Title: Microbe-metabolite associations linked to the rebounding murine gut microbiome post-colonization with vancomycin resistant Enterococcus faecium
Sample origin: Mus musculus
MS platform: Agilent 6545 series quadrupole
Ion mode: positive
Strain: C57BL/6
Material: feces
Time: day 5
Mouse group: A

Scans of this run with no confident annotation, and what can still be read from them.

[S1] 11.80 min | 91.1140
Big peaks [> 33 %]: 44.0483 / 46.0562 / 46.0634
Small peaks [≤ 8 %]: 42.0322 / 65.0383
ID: The ion at 46.0634 would be the monomer if this is a proton-bound dimer. Losses from the precursor: C2H7N to 46.0562.

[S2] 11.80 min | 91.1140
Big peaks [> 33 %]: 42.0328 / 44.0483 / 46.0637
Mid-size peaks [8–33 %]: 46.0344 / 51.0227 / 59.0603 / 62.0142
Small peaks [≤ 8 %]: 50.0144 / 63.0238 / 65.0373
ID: Not annotated.

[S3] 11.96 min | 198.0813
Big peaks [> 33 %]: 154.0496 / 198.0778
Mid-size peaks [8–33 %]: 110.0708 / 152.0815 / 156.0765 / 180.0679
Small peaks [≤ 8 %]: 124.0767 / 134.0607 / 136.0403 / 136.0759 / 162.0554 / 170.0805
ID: By mass alone: 136.0759 C8H10NO+, 110.0708 C5H8N3+. Commonly read as 110.0708 (histidine immonium), though other structures fit.

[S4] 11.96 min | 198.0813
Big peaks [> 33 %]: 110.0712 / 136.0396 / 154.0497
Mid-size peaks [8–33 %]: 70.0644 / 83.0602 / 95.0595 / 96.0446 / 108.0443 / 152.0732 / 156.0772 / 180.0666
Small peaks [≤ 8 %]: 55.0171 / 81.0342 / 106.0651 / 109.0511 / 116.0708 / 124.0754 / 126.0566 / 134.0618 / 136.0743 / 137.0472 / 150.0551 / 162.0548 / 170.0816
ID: By mass alone: 124.0754 C7H10NO+, 110.0712 C5H8N3+, 109.0511 C4H5N4+, 83.0602 C4H7N2+. Commonly read as 110.0712 (histidine immonium), though other structures fit.

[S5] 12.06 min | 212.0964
Big peaks [> 33 %]: 41.0382 [C3H5+] / 58.0649 [C3H8N+ dimethyliminium]
Mid-size peaks [8–33 %]: 44.0491 [C2H6N+] / 45.0331 [C2H5O+] / 46.0645 [C2H8N+] / 72.0804 [C4H10N+] / 88.0753 [C4H10NO+]
Small peaks [≤ 8 %]: 59.0488 [C3H7O+] / 123.0114 [C3H7O3S+ loss of C4H11NO]
ID: Likely C[N+](C)(CCO)CCCS(=O)(=O)[O-] (C7H18NO4S, [M]+). Confidence 0.81.
Chance of each structure for C7H17NO4S [M]+: 81% C[N+](C)(CCO)CCCS(=O)(=O)[O-] | 19% none of these

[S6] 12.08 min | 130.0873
Big peaks [> 33 %]: 42.0335 [C2H4N+ loss of C4H8O2] / 84.0806 [C5H10N+ loss of CH2O2]
Mid-size peaks [8–33 %]: 44.0491 [C2H6N+ loss of C4H6O2] / 82.0650 [C5H8N+ loss of CH4O2]
Small peaks [≤ 8 %]: 69.0570
ID: Tentatively N-Methyl-L-proline, CN1CCCC1C(=O)O (C6H11NO2, [M+H]+). Confidence 0.54.
Chance of each structure for C6H11NO2 [M+H]+: 54% N-Methyl-L-proline, CN1CCCC1C(=O)O | 46% none of these

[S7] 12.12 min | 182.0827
Big peaks [> 33 %]: 164.0707 [C9H10NO2+ loss of H2O] / 182.0820 [C9H12NO3+ (precursor)]
Mid-size peaks [8–33 %]: 87.0439 [C4H7O2+ loss of C5H5NO] / 96.0442 [C5H6NO+ loss of C4H6O2]
Small peaks [≤ 8 %]: 43.0173 [C2H3O+] / 136.0864 / 138.0545 [C7H8NO2+ loss of C2H4O]
ID: C9H12NO3+; most likely C9H11NO3 as [M+H]+. No structure assigned. Confidence 0.87.

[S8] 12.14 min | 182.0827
Big peaks [> 33 %]: 41.0383 [C3H5+] / 43.0176 [C2H3O+] / 45.0333 [C2H5O+] / 78.0340 [C5H4N+] / 92.0484 / 93.0573 [C6H7N+•] / 94.0650 [C6H8N+ loss of C3H4O3]
Mid-size peaks [8–33 %]: 43.0272 / 51.0222 [C4H3+] / 53.0381 [C4H5+] / 55.0545 [C4H7+] / 65.0386 [C5H5+] / 66.0458 / 67.0411 / 67.0536 [C5H7+] / 68.0494 [C4H6N+] / 70.0655 [C4H8N+] / 77.0383 [C6H5+] / 87.0434 [C4H7O2+ loss of C5H5NO] / 96.0446 [C5H6NO+ loss of C4H6O2] / 110.0601 [C6H8NO+ loss of C3H4O2] / 121.0522 [C7H7NO+•] / 138.0540 [C7H8NO2+ loss of C2H4O]
Small peaks [≤ 8 %]: 80.0501 [C5H6N+] / 120.0439 [C7H6NO+ loss of C2H6O2] / 122.0606 [C7H8NO+ loss of C2H4O2] / 149.0486 / 152.0328
ID: C9H12NO3+; most likely C9H11NO3 as [M+H]+. No structure assigned. Confidence 0.87.

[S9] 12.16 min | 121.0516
Big peaks [> 33 %]: 94.0400 [C4H4N3+ loss of HCN] / 121.0507 [C5H5N4+ (precursor)]
Mid-size peaks [8–33 %]: 67.0290 [C3H3N2+ loss of C2H2N2]
Small peaks [≤ 8 %]: 43.0293 / 52.0177 [C3H2N+ loss of C2H3N3]
ID: Likely Purine, c1ncc2nc[nH]c2n1 (C5H4N4, [M+H]+). Confidence 0.86.
Chance of each structure for C5H4N4 [M+H]+: 86% Purine, c1ncc2nc[nH]c2n1 | 14% none of these

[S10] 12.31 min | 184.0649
Big peaks [> 33 %]: 45.0331 [C2H5O+] / 58.0646 [C3H8N+ dimethyliminium] / 60.0806 [C3H10N+ protonated trimethylamine]
Mid-size peaks [8–33 %]: 44.0491 [C2H6N+] / 45.0569 / 59.0728 / 104.1068 [C5H14NO+ choline]
Small peaks [≤ 8 %]: 56.0492 [C3H6N+] / 71.0723
ID: Likely choline sulfate, C[N+](C)(C)CCOS(=O)(=O)[O-] (C5H14NO4S, [M]+). Confidence 0.83.
Chance of each structure for C5H13NO4S [M]+: 83% choline sulfate, C[N+](C)(C)CCOS(=O)(=O)[O-] | 17% none of these

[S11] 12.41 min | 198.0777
Big peaks [> 33 %]: 136.0391 [C7H6NO2+ loss of C2H6O2] / 154.0498 [C7H8NO3+ loss of C2H4O]
Mid-size peaks [8–33 %]: 96.0439 [C5H6NO+] / 108.0442 [C6H6NO+ loss of C3H6O3]
Small peaks [≤ 8 %]: 109.0516 / 134.0596 [C8H8NO+ loss of CH2O2 + H2O] / 136.0750 [C8H10NO+ loss of CH2O3] / 152.0776 / 180.0648 [C9H10NO3+ loss of H2O] / 198.0768 [C9H12NO4+ (precursor)]
ID: Best ion formula, uncertain: C9H12NO4+. Confidence 0.68.

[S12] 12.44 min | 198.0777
Big peaks [> 33 %]: 154.0498 [C7H8NO3+ loss of C2H4O] / 198.0764 [C9H12NO4+ (precursor)]
Mid-size peaks [8–33 %]: 136.0392 [C7H6NO2+ loss of C2H6O2] / 180.0660 [C9H10NO3+ loss of H2O]
Small peaks [≤ 8 %]: 96.0440 [C5H6NO+]
ID: Best ion formula, uncertain: C9H12NO4+. Confidence 0.68.

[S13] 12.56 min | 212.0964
Big peaks [> 33 %]: 90.0913 [C4H12NO+] / 123.0110 [C3H7O3S+ loss of C4H11NO] / 212.0953 [C7H18NO4S+ (precursor)]
Mid-size peaks [8–33 %]: 41.0382 [C3H5+] / 58.0648 [C3H8N+] / 59.0489 [C3H7O+] / 72.0806 [C4H10N+] / 168.0688 [C5H14NO3S+ loss of C2H4O]
Small peaks [≤ 8 %]: 45.0332 [C2H5O+] / 46.0649 [C2H8N+] / 88.0759 [C4H10NO+]
ID: The ion is C7H18NO4S+. Confidence 1.00.
Chance of each structure for C7H17NO4S [M+H]+: 30% C[N+](C)(CCO)CCCS(=O)(=O)[O-] | 70% none of these

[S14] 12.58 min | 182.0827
Big peaks [> 33 %]: 43.0175 [C2H3O+] / 45.0329 [C2H5O+] / 87.0440 [C4H7O2+ loss of C5H5NO] / 96.0442 [C5H6NO+ loss of C4H6O2]
ID: C9H12NO3+; most likely C9H12NO3 as [M]+. No structure assigned. Confidence 0.85.
Chance of each structure for C9H12NO3 [M]+: 20% O=C(O)CCC[n+]1cccc(O)c1 (in silico) | 80% none of these

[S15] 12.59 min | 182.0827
Big peaks [> 33 %]: 43.0175 [C2H3O+] / 45.0331 [C2H5O+] / 96.0441 [C5H6NO+ loss of C4H6O2]
Mid-size peaks [8–33 %]: 41.0383 [C3H5+] / 68.0491 [C4H6N+] / 78.0341 [C5H4N+]
Small peaks [≤ 8 %]: 87.0437 [C4H7O2+ loss of C5H5NO] / 94.0539 / 109.0753
ID: Best ion formula, uncertain: C9H12NO3+. Confidence 0.60.
Chance of each structure for C9H12NO3 [M]+: 18% O=C(O)CCC[n+]1cccc(O)c1 (in silico) | 82% none of these
